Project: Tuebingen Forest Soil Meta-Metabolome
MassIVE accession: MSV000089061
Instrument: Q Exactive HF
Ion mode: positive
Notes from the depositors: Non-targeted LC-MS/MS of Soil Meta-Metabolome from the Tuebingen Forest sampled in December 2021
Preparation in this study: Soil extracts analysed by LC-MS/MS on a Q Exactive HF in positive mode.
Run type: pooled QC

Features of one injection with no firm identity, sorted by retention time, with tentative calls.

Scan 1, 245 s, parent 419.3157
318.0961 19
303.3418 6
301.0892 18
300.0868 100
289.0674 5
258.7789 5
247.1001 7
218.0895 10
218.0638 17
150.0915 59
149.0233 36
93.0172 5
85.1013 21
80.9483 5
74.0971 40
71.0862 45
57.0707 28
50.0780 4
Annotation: Ion C26H43O4+, likely [M+H]+ of C26H42O4; structure open. Much of the strong signal is not assigned to this ion.

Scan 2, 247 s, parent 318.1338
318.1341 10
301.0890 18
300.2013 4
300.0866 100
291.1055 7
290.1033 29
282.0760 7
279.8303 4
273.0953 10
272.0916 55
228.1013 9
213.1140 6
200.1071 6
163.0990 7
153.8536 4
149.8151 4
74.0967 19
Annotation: Losses from the precursor: C2H4 to 290.1033, C2H6O to 272.0916. Small ions: 74.0967 C4H12N+.

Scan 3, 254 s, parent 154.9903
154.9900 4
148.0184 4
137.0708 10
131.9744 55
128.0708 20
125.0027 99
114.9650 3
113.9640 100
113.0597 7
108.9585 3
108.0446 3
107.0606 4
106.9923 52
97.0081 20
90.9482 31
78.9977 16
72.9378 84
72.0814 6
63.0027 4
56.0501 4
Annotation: Reads as iron adduct ion (FeC4H7N2O+). Confidence 0.90.

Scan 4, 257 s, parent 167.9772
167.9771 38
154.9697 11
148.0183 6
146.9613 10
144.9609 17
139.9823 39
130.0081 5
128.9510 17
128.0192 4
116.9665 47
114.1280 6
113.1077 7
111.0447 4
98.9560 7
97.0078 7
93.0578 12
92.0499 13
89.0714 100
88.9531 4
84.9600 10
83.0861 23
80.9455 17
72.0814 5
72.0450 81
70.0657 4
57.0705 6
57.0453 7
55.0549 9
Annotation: Losses from the precursor: CO to 139.9823.

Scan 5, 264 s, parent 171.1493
171.1493 84 precursor
150.0144 20
149.9405 28
148.9780 14
148.0184 6
146.0813 34
145.0890 5
132.0806 22
132.0652 7
131.9298 17
131.0851 9
130.9664 8
128.0705 4
122.0195 14
118.0652 6
107.9504 4
105.0550 6
98.0603 5 C5H8NO+
97.0077 5
90.9038 16
89.0715 100 C3H9N2O+
87.0444 5
86.0605 5 C4H8NO+
83.0861 24 C6H11+
72.0450 89 C3H6NO+
57.0342 54 C3H5O+
56.0500 5 C3H6N+
55.0548 10 C4H7+
Annotation: Ion C9H19N2O+, likely [M+H]+ of C9H18N2O; structure open. Confidence 0.72.

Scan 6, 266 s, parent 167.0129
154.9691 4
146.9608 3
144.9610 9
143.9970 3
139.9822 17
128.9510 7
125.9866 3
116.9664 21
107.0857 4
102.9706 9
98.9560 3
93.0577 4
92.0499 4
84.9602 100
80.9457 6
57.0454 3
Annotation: Likely inorganic or metal-containing ion. This scan alone may not settle the call. Confidence 0.78.

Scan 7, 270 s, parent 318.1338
318.1327 15 precursor
291.1046 13
290.1020 63 C15H16NO5+
273.0940 24
272.0915 100 C15H14NO4+
228.1013 16 C14H14NO2+
222.0216 12
222.0000 7
200.1062 15
199.2267 6
191.1779 9
188.1056 7
163.0986 15 C10H13NO+•
92.9547 5
85.0654 5 C5H9O+
80.9483 8
75.0333 6
74.0969 15 C4H12N+
60.9200 5
55.0076 6
Annotation: Ion formula probably C17H20NO5+. This scan alone may not settle the call. Confidence 0.78.

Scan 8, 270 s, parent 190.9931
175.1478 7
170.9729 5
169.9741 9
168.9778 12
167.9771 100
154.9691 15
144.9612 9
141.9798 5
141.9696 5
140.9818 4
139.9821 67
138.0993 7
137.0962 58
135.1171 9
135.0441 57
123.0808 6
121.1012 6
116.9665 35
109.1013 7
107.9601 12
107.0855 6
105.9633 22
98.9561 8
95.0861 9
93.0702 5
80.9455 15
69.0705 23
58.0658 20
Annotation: Likely inorganic or metal-containing ion. Confidence 0.80.

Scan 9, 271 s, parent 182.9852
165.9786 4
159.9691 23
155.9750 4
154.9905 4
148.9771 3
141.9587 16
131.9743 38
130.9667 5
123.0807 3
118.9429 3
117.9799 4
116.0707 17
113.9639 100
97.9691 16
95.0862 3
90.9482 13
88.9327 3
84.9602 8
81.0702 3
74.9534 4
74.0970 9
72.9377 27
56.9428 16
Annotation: Likely inorganic or metal-containing ion. Confidence 0.80.

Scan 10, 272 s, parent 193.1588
193.1588 93 precursor
175.1484 12 C13H19+
170.9726 8
169.9743 8
141.9807 5
141.9697 7
138.0996 8
137.0961 86 C9H13O+
136.0473 7
135.1167 9 C10H15+
135.0441 100
125.0965 5 C8H13O+
123.0807 19 C8H11O+
121.1012 7 C9H13+
119.0856 7 C9H11+
111.1171 5 C8H15+
109.9589 11
109.1014 10 C8H13+
107.9601 15
107.0856 9 C8H11+
107.0491 5 C7H7O+
97.0650 7 C6H9O+
95.0860 12 C7H11+
93.0701 6 C7H9+
89.0603 6
70.0736 5
69.0705 55 C5H9+
58.0658 29
Annotation: Ion C13H21O+, likely [M+H]+ of C13H20O; structure open. Confidence 0.77.

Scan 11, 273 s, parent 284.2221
227.1426 6
212.1369 7
211.1327 14 C12H19O3+
180.1438 5
156.0112 24
123.0805 5 C8H11O+
108.0447 12 C6H6NO+
103.9555 5
85.0654 5 C5H9O+
80.9487 7
74.0970 100 C4H12N+
57.0705 13 C4H9+
53.0587 5
Annotation: Ion formula probably C16H30NO3+. Confidence 0.79.

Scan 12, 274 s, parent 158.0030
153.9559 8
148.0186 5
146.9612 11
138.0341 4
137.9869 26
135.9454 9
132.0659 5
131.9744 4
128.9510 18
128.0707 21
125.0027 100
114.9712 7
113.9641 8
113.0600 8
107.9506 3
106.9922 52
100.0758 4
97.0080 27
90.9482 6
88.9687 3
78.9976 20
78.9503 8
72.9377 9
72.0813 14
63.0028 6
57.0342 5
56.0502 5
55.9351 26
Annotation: No confident match or formula.

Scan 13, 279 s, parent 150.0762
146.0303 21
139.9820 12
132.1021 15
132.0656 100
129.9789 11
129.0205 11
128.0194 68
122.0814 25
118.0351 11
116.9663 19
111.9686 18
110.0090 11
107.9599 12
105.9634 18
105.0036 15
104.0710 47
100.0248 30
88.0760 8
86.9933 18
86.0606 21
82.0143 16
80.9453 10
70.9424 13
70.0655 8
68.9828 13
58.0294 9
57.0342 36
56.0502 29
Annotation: Ion C5H12NO4+, likely [M+H]+ of C5H11NO4; structure open. Much of the strong signal is not assigned to this ion.

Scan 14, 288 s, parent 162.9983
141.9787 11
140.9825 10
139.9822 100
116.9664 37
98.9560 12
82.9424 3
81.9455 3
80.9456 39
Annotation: Likely inorganic or metal-containing ion. Confidence 0.80.

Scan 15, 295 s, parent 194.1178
194.1175 100 precursor
172.9928 4
172.9773 6
170.9733 6
149.1089 3
149.0965 4
149.0596 3
142.9810 5
141.9706 6
136.0473 9
135.1165 5 C10H15+
135.0441 99 C8H7O2+
131.9509 5
125.9638 4
123.0802 4
121.1015 3
109.9588 11
109.1011 4
107.0856 5 C8H11+
107.0494 4 C7H7O+
95.0858 5 C7H11+
93.0701 4 C7H9+
90.9769 4
89.0599 8
70.0659 4
69.0708 4 C5H9+
58.0658 34 C3H8N+
57.0705 3
Annotation: Ion formula probably C11H16NO2+. Confidence 0.66.
Chance of each structure for C11H16NO2 [M]+: (3-carboxyphenyl)methyl-trimethylazanium, C[N+](C)(C)Cc1cccc(C(=O)O)c1, p=0.47; (4-carboxyphenyl)methyl-trimethylazanium, C[N+](C)(C)Cc1ccc(C(=O)O)cc1, p=0.05; something else, p=0.48

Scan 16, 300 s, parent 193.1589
193.1587 100 precursor
176.1511 3
175.1481 16 C13H19+
170.9733 6
169.9745 4
151.1118 12 C10H15O+
141.9701 5
138.0995 8
137.0961 87 C9H13O+
136.0477 5
135.1167 16 C10H15+
135.0441 53
133.1009 5 C10H13+
131.9500 3
123.0803 4 C8H11O+
121.1015 7 C9H13+
119.0858 8 C9H11+
109.9590 6
109.1015 21 C8H13+
107.9602 8
107.0865 3
95.0859 6 C7H11+
93.0701 4 C7H9+
81.0705 4 C6H9+
69.0704 5 C5H9+
67.0547 4 C5H7+
58.0658 18
57.0706 3
Annotation: Ion C13H21O+, likely [M+H]+ of C13H20O; structure open. Confidence 0.79.

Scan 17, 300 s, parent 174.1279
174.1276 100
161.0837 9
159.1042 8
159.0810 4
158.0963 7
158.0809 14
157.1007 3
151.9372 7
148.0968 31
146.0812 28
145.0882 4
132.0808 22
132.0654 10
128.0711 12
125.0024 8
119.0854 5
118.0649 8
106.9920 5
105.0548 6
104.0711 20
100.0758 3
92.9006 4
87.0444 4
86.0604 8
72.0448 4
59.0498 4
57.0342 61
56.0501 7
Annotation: Ion formula probably C12H16N+. Much of the strong signal is not assigned to this ion.

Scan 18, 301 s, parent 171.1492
171.1493 77 precursor
159.1040 8
150.0141 21
149.9404 29
148.9775 14
148.0182 6
146.0812 32
145.0884 4
132.0809 28
132.0655 6
131.9299 19
131.0854 9
130.9667 6
122.0194 13
118.0653 10
100.1124 6 C6H14N+
97.0080 5
90.9038 15
89.9405 7
89.0714 100 C3H9N2O+
88.9530 5
86.0606 4 C4H8NO+
83.0862 23 C6H11+
72.0812 5 C4H10N+
72.0450 95 C3H6NO+
57.0705 4 C4H9+
57.0342 58 C3H5O+
55.0550 10 C4H7+
Annotation: Ion C9H19N2O+, likely [M+H]+ of C9H18N2O; structure open. Confidence 0.71.

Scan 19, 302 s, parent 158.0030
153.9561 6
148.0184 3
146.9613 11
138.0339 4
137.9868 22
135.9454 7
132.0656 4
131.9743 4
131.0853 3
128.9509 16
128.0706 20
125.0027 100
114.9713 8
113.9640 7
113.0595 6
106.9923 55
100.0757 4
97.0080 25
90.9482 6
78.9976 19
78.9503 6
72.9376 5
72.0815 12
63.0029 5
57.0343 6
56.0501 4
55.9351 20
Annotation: Unassigned.
